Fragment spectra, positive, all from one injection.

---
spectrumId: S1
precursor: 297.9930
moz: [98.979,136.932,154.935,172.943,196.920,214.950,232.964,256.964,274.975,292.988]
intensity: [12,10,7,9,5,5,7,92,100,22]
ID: Reads as inorganic or metal-containing ion. (p = 0.80). RT = 801 s

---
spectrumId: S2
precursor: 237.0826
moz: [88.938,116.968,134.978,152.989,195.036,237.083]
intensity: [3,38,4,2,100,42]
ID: Likely calcium adduct ion: CaC8H21O3S+. (p = 0.93). RT = 807 s

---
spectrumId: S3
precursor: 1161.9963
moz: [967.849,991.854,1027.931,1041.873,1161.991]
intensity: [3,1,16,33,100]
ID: Best ion formula, uncertain: C73H134NaO8+. Another ion of the same compound would help confirm this. RT = 676 s

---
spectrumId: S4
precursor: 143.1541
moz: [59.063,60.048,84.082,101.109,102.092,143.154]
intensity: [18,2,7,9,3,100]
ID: Best ion formula, uncertain: C8H19N2+. A better scan would help confirm this. RT = 779 s

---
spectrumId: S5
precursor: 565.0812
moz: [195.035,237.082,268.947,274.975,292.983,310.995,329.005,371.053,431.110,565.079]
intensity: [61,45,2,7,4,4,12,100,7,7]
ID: Unknown. RT = 802 s

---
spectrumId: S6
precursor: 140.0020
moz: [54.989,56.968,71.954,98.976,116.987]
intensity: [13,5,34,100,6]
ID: Reads as inorganic or metal-containing ion. (p = 0.80). RT = 801 s

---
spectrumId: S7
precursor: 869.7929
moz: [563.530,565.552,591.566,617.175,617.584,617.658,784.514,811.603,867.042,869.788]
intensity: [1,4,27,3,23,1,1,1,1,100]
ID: Best ion formula, uncertain: C55H106NaO5+. RT = 670 s.
Peaks: 565.552: C37H73O3+ | 591.566: C37H76NaO3+ | 869.788: C55H106NaO5+ precursor

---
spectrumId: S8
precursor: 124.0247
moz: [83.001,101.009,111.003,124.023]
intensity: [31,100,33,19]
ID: Likely magnesium adduct ion: MgC4H6NO2+. (p = 0.80). RT = 799 s

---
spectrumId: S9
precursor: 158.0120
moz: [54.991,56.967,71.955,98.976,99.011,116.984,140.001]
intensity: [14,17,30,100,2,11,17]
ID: Reads as inorganic or metal-containing ion. (p = 0.80). RT = 801 s

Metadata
Organism or sample type: Rattus norvegicus
Preparation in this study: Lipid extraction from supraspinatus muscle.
This injection: health: rotator cuff tear; time: 60 days after surgery; setting: right shoulder; material: supraspinatus muscle
Study: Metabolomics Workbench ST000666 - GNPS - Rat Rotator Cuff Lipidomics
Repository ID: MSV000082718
